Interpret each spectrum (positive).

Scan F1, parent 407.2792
[389.2701, 100%] (C24H37O4+ loss of H2O)
[353.2473, 93%] (C24H33O2+ loss of 3 H2O)
[371.2584, 72%] (C24H35O3+ loss of 2 H2O)
[407.2776, 52%] (C24H39O5+ precursor)
[325.2510, 37%]
[343.2648, 35%]
[390.2717, 29%]
[354.2498, 25%]
[372.2623, 24%]
[213.1617, 24%]
[335.2371, 19%] (C24H31O+ loss of H8O4)
[307.2431, 14%] (C23H31+)
[197.1329, 13%] (C15H17+)
[231.1729, 12%]
Annotation: Tentatively 3-alpha-7-beta-12-keto, CC(CCC(=O)O)C1CCC2C3C(O)CC4CC(O)CCC4(C)C3CC(=O)C12C (C24H38O5, [M+H]+). Elutes at 216 s.
Structure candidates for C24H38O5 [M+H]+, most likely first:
3-alpha-7-beta-12-keto, CC(CCC(=O)O)C1CCC2C3C(O)CC4CC(O)CCC4(C)C3CC(=O)C12C (55%)
3alpha,12beta-Dihydroxy-11-oxo-5beta-cholan-24-oic Acid, CC(CCC(=O)O)C1CCC2C3CCC4CC(O)CCC4(C)C3C(=O)C(O)C12C (5%)
CC(CCC(=O)O)C1CC(=O)C2C3CCC4CC(O)CCC4(C)C3CC(O)C12C (4%)
none of these (36%)

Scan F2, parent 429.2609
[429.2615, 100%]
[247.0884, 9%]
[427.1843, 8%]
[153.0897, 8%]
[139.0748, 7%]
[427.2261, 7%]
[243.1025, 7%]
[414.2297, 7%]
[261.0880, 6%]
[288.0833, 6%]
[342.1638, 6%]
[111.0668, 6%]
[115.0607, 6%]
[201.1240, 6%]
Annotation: The ion is C24H38NaO5+. This ion alone may not settle the call. Elutes at 216 s.

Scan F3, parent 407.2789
[389.2679, 100%] (C24H37O4+ loss of H2O)
[353.2473, 90%] (C24H33O2+ loss of 3 H2O)
[371.2568, 85%] (C24H35O3+ loss of 2 H2O)
[407.2758, 32%] (C24H39O5+ precursor)
[372.2607, 25%]
[390.2686, 23%]
[354.2474, 20%]
[335.2370, 17%] (C24H31O+ loss of H8O4)
[307.2421, 17%] (C23H31+)
[405.2235, 15%]
[205.1265, 14%]
[343.2610, 13%]
[147.1156, 12%]
[325.2507, 11%]
Annotation: The ion is C24H39O5+. This scan alone may not settle the call. Elutes at 217 s.

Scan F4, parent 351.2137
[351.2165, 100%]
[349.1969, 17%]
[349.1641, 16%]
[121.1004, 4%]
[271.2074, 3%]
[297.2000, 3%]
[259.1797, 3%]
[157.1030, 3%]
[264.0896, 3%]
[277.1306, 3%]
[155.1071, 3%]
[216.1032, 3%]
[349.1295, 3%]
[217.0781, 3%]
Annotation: By mass alone: 155.1071 C9H15O2+. No confident formula. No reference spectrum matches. Elutes at 217 s.

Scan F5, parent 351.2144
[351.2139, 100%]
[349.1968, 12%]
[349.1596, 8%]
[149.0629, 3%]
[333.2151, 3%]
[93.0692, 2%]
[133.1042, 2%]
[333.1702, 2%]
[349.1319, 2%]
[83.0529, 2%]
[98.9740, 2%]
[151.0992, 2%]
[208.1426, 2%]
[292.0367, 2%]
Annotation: Ion formula probably C18H32NaO5+. This scan alone may not settle the call. Elutes at 218 s.

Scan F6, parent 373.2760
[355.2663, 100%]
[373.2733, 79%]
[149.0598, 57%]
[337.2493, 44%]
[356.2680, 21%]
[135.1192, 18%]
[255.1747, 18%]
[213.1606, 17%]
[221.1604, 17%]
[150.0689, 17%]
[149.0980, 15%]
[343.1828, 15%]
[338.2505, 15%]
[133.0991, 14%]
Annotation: Mass differences fit H2O to 355.2663. No confident formula. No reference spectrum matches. Elutes at 219 s.

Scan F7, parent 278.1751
[278.1757, 100%] (C16H24NO3+ precursor)
[86.0961, 21%] (C5H12N+)
[168.1382, 3%] (C10H18NO+)
[87.1003, 3%]
[193.0848, 3%]
[149.0563, 2%]
[131.0512, 2%]
[207.0910, 2%]
[105.0336, 2%] (C7H5O+)
[113.0951, 2%] (C7H13O+)
[84.0826, 1%]
[149.0341, 1%]
[194.0932, 1%]
[267.0647, 1%]
Annotation: Likely formula C16H23NO3 ([M+H]+, ion C16H24NO3+). Elutes at 221 s.

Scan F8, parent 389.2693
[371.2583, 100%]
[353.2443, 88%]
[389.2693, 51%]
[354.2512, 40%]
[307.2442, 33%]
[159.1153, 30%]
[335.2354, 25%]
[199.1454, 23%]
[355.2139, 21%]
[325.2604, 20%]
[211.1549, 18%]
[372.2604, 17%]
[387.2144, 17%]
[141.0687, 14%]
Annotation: The ion is C24H37O4+. Possibly formed in the source. Elutes at 225 s.

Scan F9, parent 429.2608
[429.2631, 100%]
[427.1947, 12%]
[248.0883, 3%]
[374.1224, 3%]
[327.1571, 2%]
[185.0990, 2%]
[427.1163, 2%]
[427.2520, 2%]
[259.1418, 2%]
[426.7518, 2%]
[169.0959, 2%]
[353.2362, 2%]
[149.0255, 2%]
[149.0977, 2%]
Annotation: The ion is C24H38NaO5+. This ion alone may not settle the call. Elutes at 225 s.

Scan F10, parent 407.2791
[353.2475, 100%] (C24H33O2+ loss of 3 H2O)
[389.2697, 78%] (C24H37O4+ loss of H2O)
[371.2608, 49%]
[213.1657, 24%]
[335.2360, 24%] (C24H31O+ loss of H8O4)
[407.2794, 24%] (C24H39O5+ precursor)
[325.2520, 23%] (C23H33O+ loss of CH6O4)
[307.2412, 22%] (C23H31+)
[354.2525, 20%]
[390.2697, 13%]
[405.1884, 13%]
[149.0965, 10%] (C10H13O+)
[133.0992, 10%]
[372.2611, 9%]
Annotation: Tentatively 3-alpha-7-beta-12-keto, CC(CCC(=O)O)C1CCC2C3C(O)CC4CC(O)CCC4(C)C3CC(=O)C12C (C24H38O5, [M+H]+). Elutes at 227 s.
Structure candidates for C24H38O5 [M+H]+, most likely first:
3-alpha-7-beta-12-keto, CC(CCC(=O)O)C1CCC2C3C(O)CC4CC(O)CCC4(C)C3CC(=O)C12C (55%)
3alpha,12beta-Dihydroxy-11-oxo-5beta-cholan-24-oic Acid, CC(CCC(=O)O)C1CCC2C3CCC4CC(O)CCC4(C)C3C(=O)C(O)C12C (5%)
CC(CCC(=O)O)C1CC(=O)C2C3CCC4CC(O)CCC4(C)C3CC(O)C12C (4%)
none of these (36%)

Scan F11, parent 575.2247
[337.1051, 100%] (C18H18NaO5+)
[261.1082, 25%]
[338.1070, 21%]
[262.1105, 2%]
[339.1107, 2%]
[365.1363, 2%]
[178.9980, 1%]
[365.0999, 1%]
Annotation: Ion formula probably C31H36NaO9+. Elutes at 228 s.

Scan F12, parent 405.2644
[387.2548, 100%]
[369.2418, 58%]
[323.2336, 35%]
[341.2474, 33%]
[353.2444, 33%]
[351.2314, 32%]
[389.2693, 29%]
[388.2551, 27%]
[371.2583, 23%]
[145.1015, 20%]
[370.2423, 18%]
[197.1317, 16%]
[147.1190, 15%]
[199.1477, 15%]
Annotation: The ion is C24H37O5+. Elutes at 228 s.

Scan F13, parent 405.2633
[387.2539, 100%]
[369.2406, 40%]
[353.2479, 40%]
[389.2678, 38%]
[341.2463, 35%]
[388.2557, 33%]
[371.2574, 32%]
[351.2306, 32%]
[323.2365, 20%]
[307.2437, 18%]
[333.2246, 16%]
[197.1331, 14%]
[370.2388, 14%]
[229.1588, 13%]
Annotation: The ion is C24H37O5+. Elutes at 229 s.

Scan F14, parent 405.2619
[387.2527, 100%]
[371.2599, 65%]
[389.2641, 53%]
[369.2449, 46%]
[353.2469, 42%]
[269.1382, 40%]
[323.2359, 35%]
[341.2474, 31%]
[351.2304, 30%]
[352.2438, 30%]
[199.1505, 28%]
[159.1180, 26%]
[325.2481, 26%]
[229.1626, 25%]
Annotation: The ion is C24H37O5+. This scan alone may not settle the call. Elutes at 230 s.

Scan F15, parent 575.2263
[337.1048, 100%] (C18H18NaO5+)
[261.1097, 42%] (C13H18NaO4+)
[338.1104, 15%]
[262.1100, 6%]
[339.1084, 4%]
[337.0442, 2%]
[365.1383, 1%]
[313.1019, 1%]
[341.0761, 1%]
[337.2047, 1%]
Annotation: Ion formula probably C31H36NaO9+. Elutes at 232 s.

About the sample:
Species: Homo sapiens
MS platform: maXis
Preparation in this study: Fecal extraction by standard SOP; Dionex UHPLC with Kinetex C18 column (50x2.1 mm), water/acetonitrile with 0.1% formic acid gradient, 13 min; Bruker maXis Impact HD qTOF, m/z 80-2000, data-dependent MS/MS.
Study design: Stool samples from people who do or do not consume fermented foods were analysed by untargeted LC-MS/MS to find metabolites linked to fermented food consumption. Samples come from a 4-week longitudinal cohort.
Sample metadata: material: feces
Title: Danone fermentation study
